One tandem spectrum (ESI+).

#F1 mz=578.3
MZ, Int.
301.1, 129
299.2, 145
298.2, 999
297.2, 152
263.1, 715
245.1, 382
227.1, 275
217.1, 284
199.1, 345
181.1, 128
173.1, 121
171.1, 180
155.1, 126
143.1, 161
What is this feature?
Ion formula probably C30H44NO10+. Retention 127 s.

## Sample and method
MS platform: Maxis II HD Bruker q-TOF
Run type: standard
Data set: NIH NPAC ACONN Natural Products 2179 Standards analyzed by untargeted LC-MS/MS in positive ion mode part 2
